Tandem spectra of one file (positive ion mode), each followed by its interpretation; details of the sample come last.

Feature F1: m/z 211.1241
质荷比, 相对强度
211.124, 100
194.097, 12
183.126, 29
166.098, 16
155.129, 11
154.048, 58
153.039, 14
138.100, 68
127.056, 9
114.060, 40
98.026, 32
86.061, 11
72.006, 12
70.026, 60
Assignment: Mass differences fit NH3 to 194.097. Elutes at 2.7 min.

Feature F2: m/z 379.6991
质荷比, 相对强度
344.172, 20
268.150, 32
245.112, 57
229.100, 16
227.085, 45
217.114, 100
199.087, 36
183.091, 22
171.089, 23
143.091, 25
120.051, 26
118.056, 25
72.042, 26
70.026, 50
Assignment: No confident match or formula. Elutes at 3.2 min.

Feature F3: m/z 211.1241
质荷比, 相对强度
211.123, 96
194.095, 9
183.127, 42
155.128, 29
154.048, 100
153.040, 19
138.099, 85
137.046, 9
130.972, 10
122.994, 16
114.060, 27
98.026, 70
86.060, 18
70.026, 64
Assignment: Unassigned. Elutes at 3.3 min.

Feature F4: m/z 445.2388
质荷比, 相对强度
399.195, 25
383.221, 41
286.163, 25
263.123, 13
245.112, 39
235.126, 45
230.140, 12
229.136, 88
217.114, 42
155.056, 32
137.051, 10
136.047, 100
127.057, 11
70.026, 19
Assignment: Likely magnesium adduct ion: MgC17H38N2O8Na+. Estimated probability 0.53. Elutes at 3.4 min.

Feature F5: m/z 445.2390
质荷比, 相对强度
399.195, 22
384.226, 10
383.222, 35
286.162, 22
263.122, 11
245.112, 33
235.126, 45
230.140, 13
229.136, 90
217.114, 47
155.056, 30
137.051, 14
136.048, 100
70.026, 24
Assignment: Likely magnesium adduct ion: MgC17H38N2O8Na+. Estimated probability 0.53. Elutes at 3.4 min.

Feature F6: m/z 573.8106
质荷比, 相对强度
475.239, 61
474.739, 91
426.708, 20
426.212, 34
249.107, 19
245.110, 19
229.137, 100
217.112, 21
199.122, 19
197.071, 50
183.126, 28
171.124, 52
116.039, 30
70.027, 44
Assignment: By mass alone: 171.124 C7H15N4O+. Elutes at 3.5 min.

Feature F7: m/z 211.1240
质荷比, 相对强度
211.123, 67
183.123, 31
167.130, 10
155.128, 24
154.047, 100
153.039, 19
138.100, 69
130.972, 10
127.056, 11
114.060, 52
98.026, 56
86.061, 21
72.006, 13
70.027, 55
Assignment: No confident match or formula. Elutes at 3.5 min.

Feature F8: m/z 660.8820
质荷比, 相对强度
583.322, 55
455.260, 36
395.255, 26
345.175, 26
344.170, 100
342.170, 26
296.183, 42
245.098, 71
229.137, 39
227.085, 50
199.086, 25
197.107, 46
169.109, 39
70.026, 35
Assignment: By mass alone: 169.109 C7H13N4O+. Elutes at 3.6 min.

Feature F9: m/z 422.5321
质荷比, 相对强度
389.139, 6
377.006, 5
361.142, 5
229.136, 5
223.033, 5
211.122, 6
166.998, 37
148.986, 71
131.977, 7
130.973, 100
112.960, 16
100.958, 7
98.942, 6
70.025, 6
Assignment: Reads as inorganic or metal-containing ion. Estimated probability 0.80. Elutes at 3.7 min.

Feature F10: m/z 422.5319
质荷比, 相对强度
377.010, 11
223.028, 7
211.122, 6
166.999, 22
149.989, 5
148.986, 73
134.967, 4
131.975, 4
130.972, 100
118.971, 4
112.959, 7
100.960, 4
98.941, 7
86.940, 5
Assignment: Reads as inorganic or metal-containing ion. Estimated probability 0.80. Elutes at 3.8 min.

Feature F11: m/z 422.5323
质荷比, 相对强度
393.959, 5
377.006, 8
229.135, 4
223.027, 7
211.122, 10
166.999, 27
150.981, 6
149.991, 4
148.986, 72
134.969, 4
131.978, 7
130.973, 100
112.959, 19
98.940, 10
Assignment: Reads as inorganic or metal-containing ion. Estimated probability 0.80. Elutes at 3.8 min.

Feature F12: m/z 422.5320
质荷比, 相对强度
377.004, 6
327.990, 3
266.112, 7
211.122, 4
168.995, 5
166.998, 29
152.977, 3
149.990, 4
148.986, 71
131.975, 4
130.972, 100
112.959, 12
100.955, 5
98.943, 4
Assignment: Reads as inorganic or metal-containing ion. Estimated probability 0.80. Elutes at 3.8 min.

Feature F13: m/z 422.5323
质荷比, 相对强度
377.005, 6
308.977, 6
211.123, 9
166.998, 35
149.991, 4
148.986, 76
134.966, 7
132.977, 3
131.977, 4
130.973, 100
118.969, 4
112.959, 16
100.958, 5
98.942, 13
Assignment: Reads as inorganic or metal-containing ion. Estimated probability 0.80. Elutes at 3.9 min.

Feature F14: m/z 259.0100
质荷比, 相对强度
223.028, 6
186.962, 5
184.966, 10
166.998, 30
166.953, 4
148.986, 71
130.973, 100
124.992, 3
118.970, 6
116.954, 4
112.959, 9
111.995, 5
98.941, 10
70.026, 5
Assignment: Reads as inorganic or metal-containing ion. A better scan would help confirm this. Estimated probability 0.67. Elutes at 4.0 min.

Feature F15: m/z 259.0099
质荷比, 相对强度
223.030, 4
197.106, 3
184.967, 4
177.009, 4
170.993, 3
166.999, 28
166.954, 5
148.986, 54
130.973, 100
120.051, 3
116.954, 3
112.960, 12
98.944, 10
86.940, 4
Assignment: Reads as inorganic or metal-containing ion. A better scan would help confirm this. Estimated probability 0.57. Elutes at 4.0 min.

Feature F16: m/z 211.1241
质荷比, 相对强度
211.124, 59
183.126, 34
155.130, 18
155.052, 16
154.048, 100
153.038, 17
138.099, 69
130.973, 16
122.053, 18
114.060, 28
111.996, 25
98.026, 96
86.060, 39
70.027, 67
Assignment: Not annotated. Elutes at 4.2 min.

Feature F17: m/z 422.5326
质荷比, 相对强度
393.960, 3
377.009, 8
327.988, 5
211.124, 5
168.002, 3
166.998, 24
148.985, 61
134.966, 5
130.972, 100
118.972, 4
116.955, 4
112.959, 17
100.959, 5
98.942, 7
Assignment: Reads as inorganic or metal-containing ion. Estimated probability 0.80. Elutes at 4.4 min.

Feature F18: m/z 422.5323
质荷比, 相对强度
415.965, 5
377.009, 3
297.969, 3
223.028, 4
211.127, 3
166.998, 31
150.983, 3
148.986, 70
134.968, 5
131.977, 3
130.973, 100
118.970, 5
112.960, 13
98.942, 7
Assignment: Reads as inorganic or metal-containing ion. Estimated probability 0.80. Elutes at 4.4 min.

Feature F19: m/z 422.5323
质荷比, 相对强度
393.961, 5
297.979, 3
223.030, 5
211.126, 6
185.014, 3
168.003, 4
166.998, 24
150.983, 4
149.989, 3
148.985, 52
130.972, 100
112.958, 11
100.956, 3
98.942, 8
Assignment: Reads as inorganic or metal-containing ion. Estimated probability 0.80. Elutes at 4.5 min.

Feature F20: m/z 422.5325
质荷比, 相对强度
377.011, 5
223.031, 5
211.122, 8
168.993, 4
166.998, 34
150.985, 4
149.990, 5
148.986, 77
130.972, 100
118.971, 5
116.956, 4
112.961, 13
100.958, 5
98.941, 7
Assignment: Reads as inorganic or metal-containing ion. Estimated probability 0.80. Elutes at 4.5 min.

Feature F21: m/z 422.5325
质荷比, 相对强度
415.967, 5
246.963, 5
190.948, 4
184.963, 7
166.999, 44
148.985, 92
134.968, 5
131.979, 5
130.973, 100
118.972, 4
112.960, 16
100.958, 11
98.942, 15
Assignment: Reads as inorganic or metal-containing ion. Estimated probability 0.80. Elutes at 5.0 min.

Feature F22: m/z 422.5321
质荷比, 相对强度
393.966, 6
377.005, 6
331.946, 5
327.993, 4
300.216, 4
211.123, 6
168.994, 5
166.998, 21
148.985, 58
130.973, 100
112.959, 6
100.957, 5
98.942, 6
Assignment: Reads as inorganic or metal-containing ion. Estimated probability 0.80. Elutes at 5.0 min.

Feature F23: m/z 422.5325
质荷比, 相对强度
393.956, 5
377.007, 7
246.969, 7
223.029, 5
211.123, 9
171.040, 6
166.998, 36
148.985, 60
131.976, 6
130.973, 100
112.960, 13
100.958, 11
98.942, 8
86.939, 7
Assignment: Reads as inorganic or metal-containing ion. Estimated probability 0.80. Elutes at 5.0 min.

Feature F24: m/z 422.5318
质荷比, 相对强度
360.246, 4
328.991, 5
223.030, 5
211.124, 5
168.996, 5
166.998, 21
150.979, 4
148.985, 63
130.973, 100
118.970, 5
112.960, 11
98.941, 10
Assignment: Reads as inorganic or metal-containing ion. Estimated probability 0.80. Elutes at 5.1 min.

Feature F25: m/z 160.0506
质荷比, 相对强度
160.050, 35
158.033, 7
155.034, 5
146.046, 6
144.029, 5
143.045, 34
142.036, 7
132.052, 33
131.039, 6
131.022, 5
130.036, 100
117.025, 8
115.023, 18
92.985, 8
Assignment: By mass alone: 146.046 C6H4N5+. Elutes at 5.2 min.

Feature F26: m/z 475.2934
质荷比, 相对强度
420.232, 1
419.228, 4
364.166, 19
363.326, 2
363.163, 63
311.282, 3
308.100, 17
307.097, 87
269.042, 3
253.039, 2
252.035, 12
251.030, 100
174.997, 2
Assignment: Tentative composition C26H35N8O+. This ion alone may not settle the call. Much of the strong signal is not assigned to this ion. Elutes at 5.7 min.

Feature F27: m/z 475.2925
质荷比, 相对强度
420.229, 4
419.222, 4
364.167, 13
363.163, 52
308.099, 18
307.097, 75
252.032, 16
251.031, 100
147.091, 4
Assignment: Tentative composition C26H35N8O+. This ion alone may not settle the call. Much of the strong signal is not assigned to this ion. Elutes at 5.9 min.

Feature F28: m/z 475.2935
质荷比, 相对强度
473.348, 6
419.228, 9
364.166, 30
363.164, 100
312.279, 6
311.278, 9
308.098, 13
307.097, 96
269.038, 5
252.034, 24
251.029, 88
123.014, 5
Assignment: Tentative composition C26H35N8O+. This ion alone may not settle the call. Much of the strong signal is not assigned to this ion. Elutes at 5.9 min.

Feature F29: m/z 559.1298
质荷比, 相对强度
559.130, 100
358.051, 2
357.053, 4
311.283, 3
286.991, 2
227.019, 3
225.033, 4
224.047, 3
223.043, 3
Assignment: Tentative composition C26H25ClN6NaO3S+. A better scan would help confirm this. Estimated probability 0.69. Elutes at 6.2 min.
Assigned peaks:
  223.043 C11H11O3S+
  559.130 precursor
Ranked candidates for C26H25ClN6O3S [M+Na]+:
  N#CCCN(C1CCCC1)S(=O)(=O)c1ccc(Nc2ncc3c(n2)-c2ccc(Cl)cc2NC(=O)C3)cc1 8%
  [C-]#[N+]CCN(C1CCCC1)S(=O)(=O)c1ccc(Nc2ncc3c(n2)-c2ccc(Cl)cc2NC(=O)C3)cc1 3%
  not listed 89%

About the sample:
Organism listed for the study: Skin microbe isolates
MS platform: impact HD
Preparation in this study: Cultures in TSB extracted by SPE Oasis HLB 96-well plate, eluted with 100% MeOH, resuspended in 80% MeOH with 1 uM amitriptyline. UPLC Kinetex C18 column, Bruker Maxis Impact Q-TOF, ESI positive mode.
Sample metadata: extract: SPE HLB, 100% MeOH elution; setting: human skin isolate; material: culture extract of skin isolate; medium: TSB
Data set: Human Skin Microbiome Isolates
